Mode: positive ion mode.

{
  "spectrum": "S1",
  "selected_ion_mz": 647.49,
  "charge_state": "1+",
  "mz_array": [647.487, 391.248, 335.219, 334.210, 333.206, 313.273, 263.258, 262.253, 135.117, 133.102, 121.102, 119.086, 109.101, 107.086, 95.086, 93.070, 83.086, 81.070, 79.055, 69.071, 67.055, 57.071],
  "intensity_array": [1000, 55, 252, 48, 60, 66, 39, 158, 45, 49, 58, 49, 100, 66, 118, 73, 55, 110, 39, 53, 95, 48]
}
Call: By mass alone: 109.101 C8H13+, 107.086 C8H11+, 95.086 C7H11+, 93.070 C7H9+, 83.086 C6H11+, 81.070 C6H9+, 67.055 C5H7+. No confident formula. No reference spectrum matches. RT = 8.7 min

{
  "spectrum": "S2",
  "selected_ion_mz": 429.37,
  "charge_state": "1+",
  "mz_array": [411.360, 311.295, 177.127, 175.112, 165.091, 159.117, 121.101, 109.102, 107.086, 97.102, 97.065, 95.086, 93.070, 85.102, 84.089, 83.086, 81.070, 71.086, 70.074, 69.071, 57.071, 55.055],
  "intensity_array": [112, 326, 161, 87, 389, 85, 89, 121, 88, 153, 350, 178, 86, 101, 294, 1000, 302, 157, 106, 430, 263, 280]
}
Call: By mass alone: 159.117 C12H15+, 109.102 C8H13+, 107.086 C8H11+, 97.102 C7H13+, 97.065 C6H9O+, 95.086 C7H11+, 93.070 C7H9+, 85.102 C6H13+, 83.086 C6H11+, 81.070 C6H9+, 71.086 C5H11+, 69.071 C5H9+. No confident formula. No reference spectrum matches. RT = 8.6 min

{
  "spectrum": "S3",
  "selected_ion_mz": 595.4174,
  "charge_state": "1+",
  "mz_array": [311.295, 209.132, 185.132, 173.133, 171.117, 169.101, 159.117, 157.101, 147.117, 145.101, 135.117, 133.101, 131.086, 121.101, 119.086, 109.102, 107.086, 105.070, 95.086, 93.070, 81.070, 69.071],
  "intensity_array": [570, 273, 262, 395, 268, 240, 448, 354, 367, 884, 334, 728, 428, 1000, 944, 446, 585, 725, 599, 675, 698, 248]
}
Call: By mass alone: 173.133 C13H17+, 171.117 C13H15+, 169.101 C13H13+, 159.117 C12H15+, 157.101 C12H13+, 147.117 C11H15+, 145.101 C11H13+, 131.086 C10H11+, 119.086 C9H11+, 109.102 C8H13+, 107.086 C8H11+, 105.070 C8H9+, 95.086 C7H11+, 93.070 C7H9+, 81.070 C6H9+. No confident formula. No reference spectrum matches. RT = 8.6 min

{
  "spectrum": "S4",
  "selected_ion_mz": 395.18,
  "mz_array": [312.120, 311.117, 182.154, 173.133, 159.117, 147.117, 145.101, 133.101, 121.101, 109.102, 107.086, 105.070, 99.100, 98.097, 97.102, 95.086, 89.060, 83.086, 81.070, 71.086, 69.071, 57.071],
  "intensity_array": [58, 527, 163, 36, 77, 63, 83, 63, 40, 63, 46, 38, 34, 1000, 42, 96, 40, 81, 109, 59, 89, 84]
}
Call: By mass alone: 159.117 C12H15+, 147.117 C11H15+, 145.101 C11H13+, 109.102 C8H13+, 98.097 C6H12N+, 95.086 C7H11+, 83.086 C6H11+, 81.070 C6H9+, 71.086 C5H11+, 69.071 C5H9+. No confident formula. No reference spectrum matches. RT = 8.6 min

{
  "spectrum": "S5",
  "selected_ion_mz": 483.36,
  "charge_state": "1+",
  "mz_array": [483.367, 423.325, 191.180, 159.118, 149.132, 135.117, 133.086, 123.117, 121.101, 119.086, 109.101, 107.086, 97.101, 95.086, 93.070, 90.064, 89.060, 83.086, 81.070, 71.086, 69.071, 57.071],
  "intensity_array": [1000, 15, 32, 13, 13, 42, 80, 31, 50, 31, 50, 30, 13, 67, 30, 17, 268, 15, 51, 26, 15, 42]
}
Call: By mass alone: 123.117 C9H15+, 119.086 C9H11+, 109.101 C8H13+, 107.086 C8H11+, 95.086 C7H11+, 93.070 C7H9+, 89.060 C4H9O2+, 83.086 C6H11+, 81.070 C6H9+, 71.086 C5H11+. Often a marker: 89.060 (polyethylene glycol unit); isomers are possible. No confident formula. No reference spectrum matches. RT = 8.6 min

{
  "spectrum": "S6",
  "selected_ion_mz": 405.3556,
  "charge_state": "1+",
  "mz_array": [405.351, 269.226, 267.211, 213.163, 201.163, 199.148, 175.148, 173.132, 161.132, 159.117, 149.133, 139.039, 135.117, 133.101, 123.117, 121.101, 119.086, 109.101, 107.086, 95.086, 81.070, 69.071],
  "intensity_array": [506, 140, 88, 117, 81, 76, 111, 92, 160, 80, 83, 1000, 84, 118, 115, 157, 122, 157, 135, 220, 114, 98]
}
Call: By mass alone: 173.132 C13H17+, 161.132 C12H17+, 159.117 C12H15+, 149.133 C11H17+, 139.039 C7H7O3+, 123.117 C9H15+, 119.086 C9H11+, 109.101 C8H13+, 107.086 C8H11+, 95.086 C7H11+, 81.070 C6H9+, 69.071 C5H9+. No confident formula. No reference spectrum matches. RT = 8.6 min

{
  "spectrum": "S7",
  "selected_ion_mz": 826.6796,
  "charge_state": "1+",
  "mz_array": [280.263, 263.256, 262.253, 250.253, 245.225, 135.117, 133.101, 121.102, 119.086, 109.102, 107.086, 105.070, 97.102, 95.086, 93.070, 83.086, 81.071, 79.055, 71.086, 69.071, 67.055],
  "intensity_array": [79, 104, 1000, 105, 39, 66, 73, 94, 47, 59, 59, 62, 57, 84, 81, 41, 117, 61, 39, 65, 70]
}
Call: By mass alone: 109.102 C8H13+, 107.086 C8H11+, 105.070 C8H9+, 97.102 C7H13+, 95.086 C7H11+, 93.070 C7H9+, 81.071 C6H9+, 79.055 C6H7+, 69.071 C5H9+. No confident formula. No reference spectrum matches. RT = 8.6 min

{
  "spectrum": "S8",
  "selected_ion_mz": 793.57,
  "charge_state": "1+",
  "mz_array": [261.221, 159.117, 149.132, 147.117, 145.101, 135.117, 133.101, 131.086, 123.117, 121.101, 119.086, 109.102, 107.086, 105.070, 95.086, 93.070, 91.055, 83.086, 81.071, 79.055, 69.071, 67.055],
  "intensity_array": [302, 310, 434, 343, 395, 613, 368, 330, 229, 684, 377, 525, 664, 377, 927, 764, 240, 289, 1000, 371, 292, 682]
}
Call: By mass alone: 159.117 C12H15+, 149.132 C11H17+, 147.117 C11H15+, 145.101 C11H13+, 131.086 C10H11+, 123.117 C9H15+, 119.086 C9H11+, 109.102 C8H13+, 107.086 C8H11+, 105.070 C8H9+, 95.086 C7H11+, 93.070 C7H9+, 91.055 C7H7+, 83.086 C6H11+, 81.071 C6H9+, 79.055 C6H7+. Often a marker: 91.055 (benzyl or tropylium); isomers are possible. No confident formula. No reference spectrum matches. RT = 8.7 min

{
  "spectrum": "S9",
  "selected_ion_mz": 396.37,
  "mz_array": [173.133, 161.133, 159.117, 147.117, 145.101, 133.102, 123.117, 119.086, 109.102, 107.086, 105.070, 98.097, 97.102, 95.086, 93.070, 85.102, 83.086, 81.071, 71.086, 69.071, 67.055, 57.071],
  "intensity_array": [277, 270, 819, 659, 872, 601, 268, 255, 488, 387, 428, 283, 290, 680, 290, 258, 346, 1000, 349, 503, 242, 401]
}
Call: Tentative composition C29H47+. The selected precursor is its M+1 isotope peak. (p = 0.56). RT = 8.6 min

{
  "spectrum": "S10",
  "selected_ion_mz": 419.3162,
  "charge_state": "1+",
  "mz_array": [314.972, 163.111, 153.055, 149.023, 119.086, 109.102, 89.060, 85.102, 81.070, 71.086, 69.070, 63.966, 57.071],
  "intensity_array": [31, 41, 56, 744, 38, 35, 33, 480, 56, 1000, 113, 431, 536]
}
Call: By mass alone: 153.055 C8H9O3+, 85.102 C6H13+, 81.070 C6H9+, 71.086 C5H11+, 69.070 C5H9+. No confident formula. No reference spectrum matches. RT = 8.6 min

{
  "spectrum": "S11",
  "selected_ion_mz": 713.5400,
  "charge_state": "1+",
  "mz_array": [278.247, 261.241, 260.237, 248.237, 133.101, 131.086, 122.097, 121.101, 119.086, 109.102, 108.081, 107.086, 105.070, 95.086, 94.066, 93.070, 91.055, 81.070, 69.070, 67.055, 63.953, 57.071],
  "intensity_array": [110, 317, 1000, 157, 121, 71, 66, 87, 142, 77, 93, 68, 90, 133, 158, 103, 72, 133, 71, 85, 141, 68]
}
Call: A weak lead: HexCer 34:3;O3, C40H73NO9, [M+H]+. The selected precursor is its M+1 isotope peak. (p = 0.65). RT = 8.6 min

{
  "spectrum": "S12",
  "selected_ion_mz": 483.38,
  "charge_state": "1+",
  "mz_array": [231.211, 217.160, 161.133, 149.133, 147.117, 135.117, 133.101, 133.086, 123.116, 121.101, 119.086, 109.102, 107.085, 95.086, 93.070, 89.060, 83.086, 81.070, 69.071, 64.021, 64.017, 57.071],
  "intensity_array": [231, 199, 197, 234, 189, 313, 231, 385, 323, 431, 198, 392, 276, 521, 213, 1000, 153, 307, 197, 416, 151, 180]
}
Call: By mass alone: 161.133 C12H17+, 149.133 C11H17+, 147.117 C11H15+, 123.116 C9H15+, 119.086 C9H11+, 109.102 C8H13+, 107.085 C8H11+, 95.086 C7H11+, 93.070 C7H9+, 89.060 C4H9O2+, 83.086 C6H11+, 81.070 C6H9+, 69.071 C5H9+, 57.071 C4H9+. Often a marker: 89.060 (polyethylene glycol unit); isomers are possible. No confident formula. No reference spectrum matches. RT = 8.6 min

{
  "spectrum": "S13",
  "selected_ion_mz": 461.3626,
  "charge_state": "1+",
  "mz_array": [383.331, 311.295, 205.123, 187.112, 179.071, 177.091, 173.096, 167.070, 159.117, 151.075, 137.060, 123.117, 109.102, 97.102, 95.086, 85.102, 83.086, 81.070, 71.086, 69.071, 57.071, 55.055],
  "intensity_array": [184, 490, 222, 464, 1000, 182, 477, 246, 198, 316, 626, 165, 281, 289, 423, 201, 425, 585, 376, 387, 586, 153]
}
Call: By mass alone: 159.117 C12H15+, 123.117 C9H15+, 109.102 C8H13+, 97.102 C7H13+, 95.086 C7H11+, 85.102 C6H13+, 83.086 C6H11+, 81.070 C6H9+. No confident formula. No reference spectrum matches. RT = 8.6 min

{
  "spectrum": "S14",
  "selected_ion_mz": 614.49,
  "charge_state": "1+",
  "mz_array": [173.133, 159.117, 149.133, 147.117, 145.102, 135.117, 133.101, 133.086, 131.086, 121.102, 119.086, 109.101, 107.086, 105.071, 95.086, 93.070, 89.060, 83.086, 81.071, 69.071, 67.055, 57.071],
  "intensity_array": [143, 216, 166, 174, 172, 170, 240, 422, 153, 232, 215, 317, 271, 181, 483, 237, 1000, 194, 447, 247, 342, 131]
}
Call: By mass alone: 173.133 C13H17+, 159.117 C12H15+, 149.133 C11H17+, 147.117 C11H15+, 145.102 C11H13+, 131.086 C10H11+, 119.086 C9H11+, 109.101 C8H13+, 107.086 C8H11+, 105.071 C8H9+, 95.086 C7H11+, 93.070 C7H9+, 89.060 C4H9O2+, 81.071 C6H9+. Often a marker: 89.060 (polyethylene glycol unit); isomers are possible. No confident formula. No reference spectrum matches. RT = 8.6 min

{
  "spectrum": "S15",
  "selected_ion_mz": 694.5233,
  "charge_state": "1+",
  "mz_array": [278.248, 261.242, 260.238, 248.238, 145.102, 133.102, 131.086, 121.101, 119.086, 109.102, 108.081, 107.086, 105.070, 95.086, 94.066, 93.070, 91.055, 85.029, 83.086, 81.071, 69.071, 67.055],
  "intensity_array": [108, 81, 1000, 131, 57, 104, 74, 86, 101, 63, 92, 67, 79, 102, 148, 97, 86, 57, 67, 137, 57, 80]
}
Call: By mass alone: 145.102 C11H13+, 131.086 C10H11+, 119.086 C9H11+, 109.102 C8H13+, 108.081 C7H10N+, 107.086 C8H11+, 105.070 C8H9+, 95.086 C7H11+, 94.066 C6H8N+, 93.070 C7H9+, 91.055 C7H7+, 85.029 C4H5O2+, 83.086 C6H11+, 81.071 C6H9+, 69.071 C5H9+. No confident formula. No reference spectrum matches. RT = 8.6 min

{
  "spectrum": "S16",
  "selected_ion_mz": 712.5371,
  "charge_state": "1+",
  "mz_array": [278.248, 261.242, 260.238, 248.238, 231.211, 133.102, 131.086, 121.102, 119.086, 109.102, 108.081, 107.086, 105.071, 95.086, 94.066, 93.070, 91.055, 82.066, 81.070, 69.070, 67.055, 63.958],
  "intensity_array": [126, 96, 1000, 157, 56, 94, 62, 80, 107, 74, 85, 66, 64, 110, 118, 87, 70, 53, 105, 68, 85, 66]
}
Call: By mass alone: 131.086 C10H11+, 119.086 C9H11+, 109.102 C8H13+, 108.081 C7H10N+, 107.086 C8H11+, 105.071 C8H9+, 95.086 C7H11+, 94.066 C6H8N+, 93.070 C7H9+, 91.055 C7H7+, 82.066 C5H8N+, 81.070 C6H9+, 69.070 C5H9+. No confident formula. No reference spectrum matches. RT = 8.6 min

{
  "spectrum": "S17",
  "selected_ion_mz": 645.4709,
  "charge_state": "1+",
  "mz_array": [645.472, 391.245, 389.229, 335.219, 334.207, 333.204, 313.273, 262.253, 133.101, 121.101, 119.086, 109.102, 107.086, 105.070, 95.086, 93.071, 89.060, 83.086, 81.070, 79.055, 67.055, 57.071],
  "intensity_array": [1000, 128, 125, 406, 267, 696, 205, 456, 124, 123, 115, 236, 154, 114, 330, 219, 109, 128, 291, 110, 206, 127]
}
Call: By mass alone: 119.086 C9H11+, 109.102 C8H13+, 107.086 C8H11+, 105.070 C8H9+, 95.086 C7H11+, 93.071 C7H9+, 89.060 C4H9O2+, 83.086 C6H11+, 81.070 C6H9+, 79.055 C6H7+. Often a marker: 89.060 (polyethylene glycol unit); isomers are possible. No confident formula. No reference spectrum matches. RT = 8.7 min

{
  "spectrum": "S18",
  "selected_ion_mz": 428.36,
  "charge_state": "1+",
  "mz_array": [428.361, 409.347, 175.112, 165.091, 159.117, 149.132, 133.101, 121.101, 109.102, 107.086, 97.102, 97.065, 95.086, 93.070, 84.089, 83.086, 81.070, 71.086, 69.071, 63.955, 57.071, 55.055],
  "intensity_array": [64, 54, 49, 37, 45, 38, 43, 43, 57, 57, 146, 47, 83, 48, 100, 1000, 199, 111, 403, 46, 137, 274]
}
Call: Tentative composition C29H47O2+. The selected precursor is its M+1 isotope peak. (p = 0.74). RT = 8.6 min

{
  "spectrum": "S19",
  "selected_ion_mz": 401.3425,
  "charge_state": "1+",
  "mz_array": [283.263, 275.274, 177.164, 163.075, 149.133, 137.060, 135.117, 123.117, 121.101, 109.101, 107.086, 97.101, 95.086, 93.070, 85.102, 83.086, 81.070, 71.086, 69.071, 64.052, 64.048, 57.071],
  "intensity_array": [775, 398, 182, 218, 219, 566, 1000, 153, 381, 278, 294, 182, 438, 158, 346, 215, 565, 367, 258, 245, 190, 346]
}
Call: By mass alone: 149.133 C11H17+, 123.117 C9H15+, 109.101 C8H13+, 107.086 C8H11+, 97.101 C7H13+, 95.086 C7H11+, 93.070 C7H9+, 83.086 C6H11+, 81.070 C6H9+, 71.086 C5H11+, 57.071 C4H9+. No confident formula. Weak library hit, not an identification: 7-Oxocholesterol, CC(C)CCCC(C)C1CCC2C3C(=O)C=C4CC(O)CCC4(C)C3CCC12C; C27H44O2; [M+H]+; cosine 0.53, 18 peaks. RT = 8.6 min

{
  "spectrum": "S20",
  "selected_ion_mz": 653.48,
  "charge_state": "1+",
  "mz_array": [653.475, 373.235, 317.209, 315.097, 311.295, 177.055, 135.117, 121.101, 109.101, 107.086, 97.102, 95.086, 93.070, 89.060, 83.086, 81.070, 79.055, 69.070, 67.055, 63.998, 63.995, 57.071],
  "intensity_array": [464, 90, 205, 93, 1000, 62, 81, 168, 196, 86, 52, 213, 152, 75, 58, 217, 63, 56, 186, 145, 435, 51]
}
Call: By mass alone: 109.101 C8H13+, 107.086 C8H11+, 97.102 C7H13+, 95.086 C7H11+, 93.070 C7H9+, 89.060 C4H9O2+, 83.086 C6H11+, 81.070 C6H9+, 79.055 C6H7+, 69.070 C5H9+, 67.055 C5H7+. No confident formula. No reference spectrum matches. RT = 8.6 min

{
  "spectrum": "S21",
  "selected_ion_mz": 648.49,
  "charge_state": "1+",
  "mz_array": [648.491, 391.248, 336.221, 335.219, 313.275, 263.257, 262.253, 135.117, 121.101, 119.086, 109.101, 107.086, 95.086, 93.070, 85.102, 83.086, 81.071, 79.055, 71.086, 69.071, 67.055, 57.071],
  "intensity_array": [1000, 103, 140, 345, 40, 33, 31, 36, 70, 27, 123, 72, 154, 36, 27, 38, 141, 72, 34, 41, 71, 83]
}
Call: By mass alone: 119.086 C9H11+, 109.101 C8H13+, 107.086 C8H11+, 95.086 C7H11+, 93.070 C7H9+, 83.086 C6H11+, 81.071 C6H9+, 79.055 C6H7+, 71.086 C5H11+, 69.071 C5H9+. No confident formula. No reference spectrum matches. RT = 8.7 min

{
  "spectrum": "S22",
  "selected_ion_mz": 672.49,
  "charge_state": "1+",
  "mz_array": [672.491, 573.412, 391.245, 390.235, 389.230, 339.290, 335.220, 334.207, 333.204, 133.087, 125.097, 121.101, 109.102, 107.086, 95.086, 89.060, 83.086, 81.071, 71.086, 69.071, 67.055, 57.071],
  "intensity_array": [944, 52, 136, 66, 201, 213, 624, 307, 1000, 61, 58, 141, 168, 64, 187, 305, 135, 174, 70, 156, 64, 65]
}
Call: By mass alone: 125.097 C8H13O+, 109.102 C8H13+, 107.086 C8H11+, 95.086 C7H11+, 89.060 C4H9O2+, 83.086 C6H11+, 81.071 C6H9+, 67.055 C5H7+. Often a marker: 89.060 (polyethylene glycol unit); isomers are possible. No confident formula. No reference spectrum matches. RT = 8.7 min

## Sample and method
Organism or sample type: Euphorbiaceae
Acquired on: Q-Exactive Plus
Preparation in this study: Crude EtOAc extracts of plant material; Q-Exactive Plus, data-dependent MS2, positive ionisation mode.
Run details: method: Q-Exactive Plus, ddMS2, positive mode; extract: ethyl acetate; material: plant crude extract; setting: New Caledonia
Dataset: New Caledonian Euphorbiaceae part1
Tags: euphorbiaceae, new-caledonia
